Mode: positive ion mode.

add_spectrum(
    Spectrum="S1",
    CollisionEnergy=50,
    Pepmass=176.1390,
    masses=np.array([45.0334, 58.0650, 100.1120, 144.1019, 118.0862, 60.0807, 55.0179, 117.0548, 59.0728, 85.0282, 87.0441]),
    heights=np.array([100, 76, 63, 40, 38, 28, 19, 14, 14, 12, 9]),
    assignment=["C2H5O+", "C3H8N+", "C6H14N+ (CH4N2O2 lost)", "", "C5H12NO2+ (C2H6N2 lost)", "C3H10N+", "C3H3O+", "", "", "C4H5O2+ (C3H13N3 lost)", "C4H7O2+ (C3H11N3 lost)"]
)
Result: Ion formula probably C7H18N3O2+. This scan alone may not settle the call. Confidence 0.81. The spectrum may be mixed. It comes off at 370 s.

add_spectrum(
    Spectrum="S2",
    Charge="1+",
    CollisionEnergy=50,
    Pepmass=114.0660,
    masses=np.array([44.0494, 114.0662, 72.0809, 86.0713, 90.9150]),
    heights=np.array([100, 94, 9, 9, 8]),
    assignment=["C2H6N+ (C2H2N2O lost)", "precursor", "", "C3H8N3+ (CO lost)", ""]
)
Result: Likely formula C4H7N3O ([M+H]+, ion C4H8N3O+). Confidence 0.83. It comes off at 371 s.
Candidates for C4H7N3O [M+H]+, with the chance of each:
0.30 Creatinine, CN1CC(=O)NC1=N
0.70 other

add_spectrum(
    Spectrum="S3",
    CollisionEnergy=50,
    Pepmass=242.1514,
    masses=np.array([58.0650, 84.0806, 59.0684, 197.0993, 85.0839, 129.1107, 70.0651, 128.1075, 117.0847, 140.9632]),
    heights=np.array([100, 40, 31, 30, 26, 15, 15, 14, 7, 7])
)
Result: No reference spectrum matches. Formula: undetermined. By mass alone: 84.0806 C5H10N+, 70.0651 C4H8N+, 58.0650 C3H8N+. Commonly read as 84.0806 (lysine or pipecolate immonium), though other structures fit. The spectrum may be mixed. It comes off at 370 s.

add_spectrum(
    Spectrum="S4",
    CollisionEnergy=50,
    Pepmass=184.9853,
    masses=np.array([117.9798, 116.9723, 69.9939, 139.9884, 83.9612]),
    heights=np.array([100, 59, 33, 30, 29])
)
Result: Reads as inorganic or metal-containing ion. Confidence 0.65. It comes off at 371 s.

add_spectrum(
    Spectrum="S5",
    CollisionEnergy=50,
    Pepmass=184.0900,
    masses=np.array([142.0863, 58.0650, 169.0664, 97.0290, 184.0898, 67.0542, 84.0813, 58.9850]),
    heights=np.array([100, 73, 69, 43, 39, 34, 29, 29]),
    assignment=["", "C3H8N+", "C7H11N3S+•", "", "precursor", "C5H7+", "C5H10N+", ""]
)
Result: The ion is C8H14N3S+. Confidence 0.92. The spectrum may be mixed. It comes off at 370 s.

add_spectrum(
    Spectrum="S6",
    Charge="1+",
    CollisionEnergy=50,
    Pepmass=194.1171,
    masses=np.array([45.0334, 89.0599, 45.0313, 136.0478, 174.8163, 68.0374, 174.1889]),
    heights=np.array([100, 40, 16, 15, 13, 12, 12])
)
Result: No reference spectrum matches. Formula: undetermined. By mass alone: 89.0599 C4H9O2+, 45.0334 C2H5O+. Commonly read as 89.0599 (polyethylene glycol unit), though other structures fit. It comes off at 369 s.

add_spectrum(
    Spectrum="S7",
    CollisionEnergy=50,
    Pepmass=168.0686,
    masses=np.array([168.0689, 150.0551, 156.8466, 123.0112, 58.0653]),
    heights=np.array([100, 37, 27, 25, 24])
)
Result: The ion is C5H14NO3S+. This scan alone may not settle the call. It comes off at 372 s.

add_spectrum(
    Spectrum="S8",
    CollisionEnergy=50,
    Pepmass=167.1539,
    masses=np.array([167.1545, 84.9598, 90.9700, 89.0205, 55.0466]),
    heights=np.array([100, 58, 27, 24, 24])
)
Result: Ion formula probably C10H19N2+. Some main peaks are unassigned, so the spectrum may be mixed. It comes off at 370 s.

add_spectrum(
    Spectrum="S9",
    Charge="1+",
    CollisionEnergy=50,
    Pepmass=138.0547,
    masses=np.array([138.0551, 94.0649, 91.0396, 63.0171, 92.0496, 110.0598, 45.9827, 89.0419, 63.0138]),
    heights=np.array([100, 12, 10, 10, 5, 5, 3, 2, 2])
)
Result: The ion is C7H8NO2+. It comes off at 371 s.

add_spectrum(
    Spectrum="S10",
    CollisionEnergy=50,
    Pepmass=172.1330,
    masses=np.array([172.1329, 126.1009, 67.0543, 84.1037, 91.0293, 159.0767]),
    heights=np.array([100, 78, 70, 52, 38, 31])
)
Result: Ion formula probably C9H18NO2+. Some main peaks are unassigned, so the spectrum may be mixed. It comes off at 371 s.

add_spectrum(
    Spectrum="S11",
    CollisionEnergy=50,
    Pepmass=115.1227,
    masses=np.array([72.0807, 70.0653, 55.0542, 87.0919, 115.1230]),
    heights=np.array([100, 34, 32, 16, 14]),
    assignment=["C4H10N+ (C2H5N lost)", "C4H8N+ (C2H7N lost)", "C4H7+ (C2H8N2 lost)", "C4H11N2+ (C2H4 lost)", "precursor"]
)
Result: Likely formula C6H14N2 ([M+H]+, ion C6H15N2+). Confidence 0.74. It comes off at 371 s.
Candidates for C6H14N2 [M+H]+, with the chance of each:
0.05 2,4,5-trimethylimidazolidine, CC1NC(C)C(C)N1
0.04 2-methyl-1,3-diazepane, CC1NCCCCN1
0.04 N'-ethenylbutane-1,4-diamine, C=CNCCCCN
0.03 2-(aziridin-1-yl)-2-methylpropan-1-amine, CC(C)(CN)N1CC1
0.84 other

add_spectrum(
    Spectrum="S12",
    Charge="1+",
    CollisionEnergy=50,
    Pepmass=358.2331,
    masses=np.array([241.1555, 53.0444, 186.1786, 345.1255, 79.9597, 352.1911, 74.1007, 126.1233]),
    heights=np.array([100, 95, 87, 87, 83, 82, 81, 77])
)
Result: Ion formula probably C17H32N3O5+. This scan alone may not settle the call. Some main peaks are unassigned, so the spectrum may be mixed. It comes off at 370 s.

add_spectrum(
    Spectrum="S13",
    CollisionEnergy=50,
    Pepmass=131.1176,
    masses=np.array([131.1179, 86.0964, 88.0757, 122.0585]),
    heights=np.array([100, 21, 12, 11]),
    assignment=["precursor", "C5H12N+ (CH3NO lost)", "C4H10NO+ (C2H5N lost)", ""]
)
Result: Likely formula C6H14N2O ([M+H]+, ion C6H15N2O+). Confidence 0.85. It comes off at 369 s.
Candidates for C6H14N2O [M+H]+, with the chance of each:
0.14 isoleucinamide, CCC(C)C(N)C(N)=O
0.05 CC(C)CC(N)C(N)=O
0.04 2-(ethylamino)butanamide, CCNC(CC)C(N)=O
0.77 other

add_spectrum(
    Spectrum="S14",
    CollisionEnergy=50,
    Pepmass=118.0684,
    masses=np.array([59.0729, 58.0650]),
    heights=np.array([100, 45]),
    assignment=["", "C3H8N+ (C2H4S lost)"]
)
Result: Ion formula probably C5H12NS+. Confidence 0.59. The spectrum may be mixed. It comes off at 369 s.

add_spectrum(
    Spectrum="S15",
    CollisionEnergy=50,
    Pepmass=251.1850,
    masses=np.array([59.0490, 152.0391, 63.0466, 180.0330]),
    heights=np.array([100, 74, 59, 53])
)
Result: Ion formula probably C12H27O5+. This scan alone may not settle the call. The spectrum may be mixed. It comes off at 372 s.

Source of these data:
MS platform: Thermo Orbitrap Exploris 240
Run type: pooled QC
Run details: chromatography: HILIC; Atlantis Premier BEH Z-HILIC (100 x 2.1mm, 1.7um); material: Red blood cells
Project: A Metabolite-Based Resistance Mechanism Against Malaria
